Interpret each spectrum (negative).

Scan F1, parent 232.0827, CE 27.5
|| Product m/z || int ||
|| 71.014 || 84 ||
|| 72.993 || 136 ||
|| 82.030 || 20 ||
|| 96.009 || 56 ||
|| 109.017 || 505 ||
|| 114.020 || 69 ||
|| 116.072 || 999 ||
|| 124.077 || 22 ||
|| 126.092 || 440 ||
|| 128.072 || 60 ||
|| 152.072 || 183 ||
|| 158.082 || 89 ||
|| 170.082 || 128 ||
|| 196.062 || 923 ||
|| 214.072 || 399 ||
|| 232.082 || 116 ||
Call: Likely CC(C)C(NC(=O)C(O)CC(=O)O)C(=O)O (C9H15NO6, [M-H]-). Class: Carboxylic acids and derivatives.
Assigned peaks: 71.014 C3H3O2- | 72.993 C2HO3- | 96.009 C4H2NO2- | 109.017 C5H3NO2-• | 114.020 C4H4NO3- | 116.072 C5H10NO2- from *NC(C(=O)O)C(C)C | 126.092 C7H12NO- | 128.072 C6H10NO2- | 152.072 C8H10NO2- (CH4O4 lost) | 158.082 C7H12NO3- (C2H2O3 lost) | 170.082 C8H12NO3- (CH2O3 lost) | 196.062 C9H10NO4- (2 H2O lost) | 214.072 C9H12NO5- (H2O lost) | 232.082 C9H14NO6- (precursor)
Chance of each structure for C9H15NO6 [M-H]-: CC(C)C(NC(=O)C(O)CC(=O)O)C(=O)O 72% | something else 28%

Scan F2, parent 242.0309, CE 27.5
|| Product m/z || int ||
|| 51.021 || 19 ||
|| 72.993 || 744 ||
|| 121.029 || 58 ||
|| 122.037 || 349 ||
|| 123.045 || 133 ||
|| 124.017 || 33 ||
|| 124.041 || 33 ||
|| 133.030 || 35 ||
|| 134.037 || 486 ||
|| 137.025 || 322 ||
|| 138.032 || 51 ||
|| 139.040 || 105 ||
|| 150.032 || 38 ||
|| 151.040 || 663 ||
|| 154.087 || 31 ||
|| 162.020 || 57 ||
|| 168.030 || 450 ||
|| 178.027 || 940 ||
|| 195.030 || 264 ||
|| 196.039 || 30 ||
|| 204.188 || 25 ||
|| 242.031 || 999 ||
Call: C9H8NO7-; most likely C9H9NO7 as [M-H]-. No structure assigned. Class: Phenylpropanoic acids.
Assigned peaks: 72.993 C2HO3- | 121.029 C7H5O2- | 122.037 C7H6O2-• | 123.045 C7H7O2- | 134.037 C8H6O2-• | 137.025 C7H5O3- | 139.040 C7H7O3- | 151.040 C8H7O3- (CHNO4 lost) | 168.030 C7H6NO4- (C2H2O3 lost) | 242.031 C9H8NO7- (precursor)

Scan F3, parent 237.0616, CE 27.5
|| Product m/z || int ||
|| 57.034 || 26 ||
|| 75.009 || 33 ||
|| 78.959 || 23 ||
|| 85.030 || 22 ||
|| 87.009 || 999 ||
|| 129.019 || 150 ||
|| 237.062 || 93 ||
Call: Tentatively O=C(O)C(=O)CC(O)C(O)C(O)C(O)CO (C8H14O8, [M-H]-).
Assigned peaks: 87.009 C3H3O3- | 129.019 C5H5O4- | 237.062 C8H13O8- (precursor)
Chance of each structure for C8H14O8 [M-H]-: O=C(O)C(=O)CC(O)C(O)C(O)C(O)CO 52% | 3-Deoxy-manno-oct-2-ulosonic acid, O=C(O)C1(O)CC(O)C(O)C(C(O)CO)O1 26% | something else 22%

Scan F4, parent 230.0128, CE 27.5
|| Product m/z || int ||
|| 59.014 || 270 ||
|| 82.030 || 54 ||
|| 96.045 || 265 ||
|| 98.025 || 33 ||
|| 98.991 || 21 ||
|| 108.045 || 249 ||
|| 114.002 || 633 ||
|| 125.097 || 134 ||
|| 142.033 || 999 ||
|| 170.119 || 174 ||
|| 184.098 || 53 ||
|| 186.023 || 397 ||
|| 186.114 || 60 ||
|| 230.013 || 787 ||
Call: Tentatively O=C(O)C1CSC2(C(=O)O)CCC(=O)N12 (C8H9NO5S, [M-H]-). Class: Carboxylic acids and derivatives.
Assigned peaks: 59.014 C2H3O2- | 82.030 C4H4NO- | 96.045 C5H6NO- | 108.045 C6H6NO- | 114.002 C4H4NOS- | 142.033 C6H8NOS- (C2O4 lost) | 186.023 C7H8NO3S- (CO2 lost) | 230.013 C8H8NO5S- (precursor)
Chance of each structure for C8H9NO5S [M-H]-: O=C(O)C1CSC2(C(=O)O)CCC(=O)N12 53% | something else 47%

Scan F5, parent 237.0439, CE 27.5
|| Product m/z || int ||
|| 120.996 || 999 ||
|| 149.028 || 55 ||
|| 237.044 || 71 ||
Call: C8H13O6S-; most likely C8H14O6S as [M-H]-. No structure assigned.
Assigned peaks: 120.996 C3H5O3S- | 149.028 C5H9O3S- (C3H4O3 lost) | 237.044 C8H13O6S- (precursor)

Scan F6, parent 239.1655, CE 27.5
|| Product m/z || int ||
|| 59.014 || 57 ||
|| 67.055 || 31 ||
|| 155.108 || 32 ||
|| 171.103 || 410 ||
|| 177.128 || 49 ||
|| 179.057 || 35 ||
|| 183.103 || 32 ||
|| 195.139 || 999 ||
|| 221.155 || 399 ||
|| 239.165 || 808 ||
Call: Tentatively the lipid FA 14:2;O (C14H24O3, [M-H]-).
Assigned peaks: 59.014 C2H3O2- | 171.103 C9H15O3- (C5H8 lost) | 177.128 C12H17O- (C2H6O2 lost) | 195.139 C12H19O2- (C2H4O lost) | 221.155 C14H21O2- (H2O lost) | 239.165 C14H23O3- (precursor)

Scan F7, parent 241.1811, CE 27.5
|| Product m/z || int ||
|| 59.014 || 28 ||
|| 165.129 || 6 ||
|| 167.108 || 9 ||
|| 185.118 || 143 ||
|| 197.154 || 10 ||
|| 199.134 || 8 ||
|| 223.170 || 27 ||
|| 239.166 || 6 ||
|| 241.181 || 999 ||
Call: Tentatively the lipid FA 14:1;O (C14H26O3, [M-H]-).
Assigned peaks: 59.014 C2H3O2- | 165.129 C11H17O- (C3H8O2 lost) | 167.108 C10H15O2- (C4H10O lost) | 185.118 C10H17O3- (C4H8 lost) | 197.154 C12H21O2- (C2H4O lost) | 199.134 C11H19O3- (C3H6 lost) | 223.170 C14H23O2- (H2O lost) | 241.181 C14H25O3- (precursor)

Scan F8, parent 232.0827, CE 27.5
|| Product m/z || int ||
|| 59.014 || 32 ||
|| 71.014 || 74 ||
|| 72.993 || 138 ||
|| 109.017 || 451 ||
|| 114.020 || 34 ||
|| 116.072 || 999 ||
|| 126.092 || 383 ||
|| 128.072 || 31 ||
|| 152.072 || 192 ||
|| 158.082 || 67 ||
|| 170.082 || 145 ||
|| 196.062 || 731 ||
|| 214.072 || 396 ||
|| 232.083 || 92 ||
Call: Likely CC(C)C(NC(=O)C(O)CC(=O)O)C(=O)O (C9H15NO6, [M-H]-). Class: Carboxylic acids and derivatives.
Assigned peaks: 71.014 C3H3O2- | 72.993 C2HO3- | 109.017 C5H3NO2-• | 116.072 C5H10NO2- from *NC(C(=O)O)C(C)C | 126.092 C7H12NO- | 152.072 C8H10NO2- (CH4O4 lost) | 158.082 C7H12NO3- (C2H2O3 lost) | 170.082 C8H12NO3- (CH2O3 lost) | 196.062 C9H10NO4- (2 H2O lost) | 214.072 C9H12NO5- (H2O lost) | 232.083 C9H14NO6- (precursor)
Chance of each structure for C9H15NO6 [M-H]-: CC(C)C(NC(=O)C(O)CC(=O)O)C(=O)O 73% | something else 27%

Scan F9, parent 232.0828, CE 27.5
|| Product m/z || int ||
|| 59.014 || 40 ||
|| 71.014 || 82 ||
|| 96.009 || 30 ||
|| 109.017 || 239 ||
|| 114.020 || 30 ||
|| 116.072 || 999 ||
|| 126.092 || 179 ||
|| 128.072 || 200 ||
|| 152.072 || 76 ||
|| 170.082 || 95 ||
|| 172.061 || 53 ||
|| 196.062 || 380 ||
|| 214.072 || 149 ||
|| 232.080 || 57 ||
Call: Likely CC(C)C(NC(=O)C(O)CC(=O)O)C(=O)O (C9H15NO6, [M-H]-). Class: Carboxylic acids and derivatives.
Assigned peaks: 59.014 C2H3O2- acetate or sugar cross-ring ion | 71.014 C3H3O2- | 109.017 C5H3NO2-• | 116.072 C5H10NO2- from *NC(C(=O)O)C(C)C | 126.092 C7H12NO- | 128.072 C6H10NO2- | 152.072 C8H10NO2- (CH4O4 lost) | 170.082 C8H12NO3- (CH2O3 lost) | 172.061 C7H10NO4- from *C(O)C(=O)NC(C(=O)O)C(C)C | 196.062 C9H10NO4- (2 H2O lost) | 214.072 C9H12NO5- (H2O lost)
Chance of each structure for C9H15NO6 [M-H]-: CC(C)C(NC(=O)C(O)CC(=O)O)C(=O)O 74% | something else 26%

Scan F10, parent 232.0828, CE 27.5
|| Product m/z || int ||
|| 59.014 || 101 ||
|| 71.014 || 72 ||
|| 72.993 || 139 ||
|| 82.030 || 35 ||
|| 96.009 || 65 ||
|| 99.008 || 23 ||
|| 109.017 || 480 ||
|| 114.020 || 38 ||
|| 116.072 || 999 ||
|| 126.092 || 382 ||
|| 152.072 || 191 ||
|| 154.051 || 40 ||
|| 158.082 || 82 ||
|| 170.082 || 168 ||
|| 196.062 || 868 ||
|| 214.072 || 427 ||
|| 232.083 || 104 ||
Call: Likely CC(C)C(NC(=O)C(O)CC(=O)O)C(=O)O (C9H15NO6, [M-H]-). Class: Carboxylic acids and derivatives.
Assigned peaks: 59.014 C2H3O2- acetate or sugar cross-ring ion | 71.014 C3H3O2- | 72.993 C2HO3- | 96.009 C4H2NO2- | 109.017 C5H3NO2-• | 116.072 C5H10NO2- from *NC(C(=O)O)C(C)C | 126.092 C7H12NO- | 152.072 C8H10NO2- (CH4O4 lost) | 154.051 C7H8NO3- (C2H6O3 lost) | 158.082 C7H12NO3- (C2H2O3 lost) | 170.082 C8H12NO3- (CH2O3 lost) | 196.062 C9H10NO4- (2 H2O lost) | 214.072 C9H12NO5- (H2O lost) | 232.083 C9H14NO6- (precursor)
Chance of each structure for C9H15NO6 [M-H]-: CC(C)C(NC(=O)C(O)CC(=O)O)C(=O)O 72% | something else 28%

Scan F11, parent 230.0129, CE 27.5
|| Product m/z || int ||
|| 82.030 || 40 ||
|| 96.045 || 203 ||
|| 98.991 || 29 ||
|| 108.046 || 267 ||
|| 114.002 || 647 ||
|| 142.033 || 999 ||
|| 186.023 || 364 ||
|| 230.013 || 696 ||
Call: Tentatively O=C(O)C1CSC2(C(=O)O)CCC(=O)N12 (C8H9NO5S, [M-H]-). Class: Carboxylic acids and derivatives.
Assigned peaks: 82.030 C4H4NO- | 96.045 C5H6NO- | 108.046 C6H6NO- | 114.002 C4H4NOS- | 142.033 C6H8NOS- (C2O4 lost) | 186.023 C7H8NO3S- (CO2 lost) | 230.013 C8H8NO5S- (precursor)
Chance of each structure for C8H9NO5S [M-H]-: O=C(O)C1CSC2(C(=O)O)CCC(=O)N12 54% | something else 46%

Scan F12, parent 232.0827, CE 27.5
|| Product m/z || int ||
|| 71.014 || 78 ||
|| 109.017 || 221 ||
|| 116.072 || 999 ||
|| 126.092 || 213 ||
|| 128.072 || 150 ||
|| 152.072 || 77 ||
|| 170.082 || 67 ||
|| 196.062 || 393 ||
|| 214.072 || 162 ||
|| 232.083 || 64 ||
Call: Likely CC(C)C(NC(=O)C(O)CC(=O)O)C(=O)O (C9H15NO6, [M-H]-). Class: Carboxylic acids and derivatives.
Assigned peaks: 71.014 C3H3O2- | 109.017 C5H3NO2-• | 116.072 C5H10NO2- from *NC(C(=O)O)C(C)C | 126.092 C7H12NO- | 128.072 C6H10NO2- | 152.072 C8H10NO2- (CH4O4 lost) | 170.082 C8H12NO3- (CH2O3 lost) | 196.062 C9H10NO4- (2 H2O lost) | 214.072 C9H12NO5- (H2O lost) | 232.083 C9H14NO6- (precursor)
Chance of each structure for C9H15NO6 [M-H]-: CC(C)C(NC(=O)C(O)CC(=O)O)C(=O)O 74% | something else 26%

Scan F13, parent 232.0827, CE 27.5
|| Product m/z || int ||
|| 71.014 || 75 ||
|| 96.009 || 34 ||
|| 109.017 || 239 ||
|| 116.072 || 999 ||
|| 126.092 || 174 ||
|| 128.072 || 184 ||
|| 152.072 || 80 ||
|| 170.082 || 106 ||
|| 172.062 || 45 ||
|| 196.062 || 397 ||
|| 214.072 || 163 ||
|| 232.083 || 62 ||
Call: Likely CC(C)C(NC(=O)C(O)CC(=O)O)C(=O)O (C9H15NO6, [M-H]-). Class: Carboxylic acids and derivatives.
Assigned peaks: 71.014 C3H3O2- | 109.017 C5H3NO2-• | 116.072 C5H10NO2- from *NC(C(=O)O)C(C)C | 126.092 C7H12NO- | 128.072 C6H10NO2- | 152.072 C8H10NO2- (CH4O4 lost) | 170.082 C8H12NO3- (CH2O3 lost) | 172.062 C7H10NO4- from *C(O)C(=O)NC(C(=O)O)C(C)C | 196.062 C9H10NO4- (2 H2O lost) | 214.072 C9H12NO5- (H2O lost) | 232.083 C9H14NO6- (precursor)
Chance of each structure for C9H15NO6 [M-H]-: CC(C)C(NC(=O)C(O)CC(=O)O)C(=O)O 74% | something else 26%

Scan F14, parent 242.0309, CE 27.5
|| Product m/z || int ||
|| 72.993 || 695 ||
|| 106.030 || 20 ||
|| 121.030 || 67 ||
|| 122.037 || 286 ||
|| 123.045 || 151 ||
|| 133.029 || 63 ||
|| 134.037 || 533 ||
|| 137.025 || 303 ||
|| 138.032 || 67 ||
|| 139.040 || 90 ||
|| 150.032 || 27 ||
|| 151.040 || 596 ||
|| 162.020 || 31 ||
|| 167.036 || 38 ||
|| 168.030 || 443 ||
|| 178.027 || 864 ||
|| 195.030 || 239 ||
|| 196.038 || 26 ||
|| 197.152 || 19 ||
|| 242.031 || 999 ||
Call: C9H8NO7-; most likely C9H9NO7 as [M-H]-. No structure assigned. Class: Phenylpropanoic acids.
Assigned peaks: 72.993 C2HO3- | 121.030 C7H5O2- | 122.037 C7H6O2-• | 123.045 C7H7O2- | 133.029 C8H5O2- | 134.037 C8H6O2-• | 137.025 C7H5O3- | 139.040 C7H7O3- | 151.040 C8H7O3- (CHNO4 lost) | 167.036 C8H7O4- (CHNO3 lost) | 168.030 C7H6NO4- (C2H2O3 lost) | 242.031 C9H8NO7- (precursor)

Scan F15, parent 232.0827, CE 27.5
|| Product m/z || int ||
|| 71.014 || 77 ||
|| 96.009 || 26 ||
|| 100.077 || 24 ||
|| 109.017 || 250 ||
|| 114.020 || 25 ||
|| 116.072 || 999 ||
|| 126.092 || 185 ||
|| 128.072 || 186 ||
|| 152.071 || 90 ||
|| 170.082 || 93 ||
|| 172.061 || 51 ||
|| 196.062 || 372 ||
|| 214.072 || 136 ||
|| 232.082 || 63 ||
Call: Likely CC(C)C(NC(=O)C(O)CC(=O)O)C(=O)O (C9H15NO6, [M-H]-). Class: Carboxylic acids and derivatives.
Assigned peaks: 71.014 C3H3O2- | 109.017 C5H3NO2-• | 116.072 C5H10NO2- from *NC(C(=O)O)C(C)C | 126.092 C7H12NO- | 128.072 C6H10NO2- | 152.071 C8H10NO2- (CH4O4 lost) | 170.082 C8H12NO3- (CH2O3 lost) | 172.061 C7H10NO4- from *C(O)C(=O)NC(C(=O)O)C(C)C | 196.062 C9H10NO4- (2 H2O lost) | 214.072 C9H12NO5- (H2O lost) | 232.082 C9H14NO6- (precursor)
Chance of each structure for C9H15NO6 [M-H]-: CC(C)C(NC(=O)C(O)CC(=O)O)C(=O)O 74% | something else 26%

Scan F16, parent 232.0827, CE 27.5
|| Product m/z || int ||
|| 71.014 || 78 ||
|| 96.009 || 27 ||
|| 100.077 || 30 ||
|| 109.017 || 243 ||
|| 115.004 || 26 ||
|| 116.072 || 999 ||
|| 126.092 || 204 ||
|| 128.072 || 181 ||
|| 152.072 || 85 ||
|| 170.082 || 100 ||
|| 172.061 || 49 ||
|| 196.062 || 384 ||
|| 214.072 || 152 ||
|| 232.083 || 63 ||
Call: Likely CC(C)C(NC(=O)C(O)CC(=O)O)C(=O)O (C9H15NO6, [M-H]-). Class: Carboxylic acids and derivatives.
Assigned peaks: 71.014 C3H3O2- | 109.017 C5H3NO2-• | 116.072 C5H10NO2- from *NC(C(=O)O)C(C)C | 126.092 C7H12NO- | 128.072 C6H10NO2- | 152.072 C8H10NO2- (CH4O4 lost) | 170.082 C8H12NO3- (CH2O3 lost) | 172.061 C7H10NO4- from *C(O)C(=O)NC(C(=O)O)C(C)C | 196.062 C9H10NO4- (2 H2O lost) | 214.072 C9H12NO5- (H2O lost) | 232.083 C9H14NO6- (precursor)
Chance of each structure for C9H15NO6 [M-H]-: CC(C)C(NC(=O)C(O)CC(=O)O)C(=O)O 74% | something else 26%

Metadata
Species named by the depositors: Coptis chinensis
MS platform: Q Exactive
Title: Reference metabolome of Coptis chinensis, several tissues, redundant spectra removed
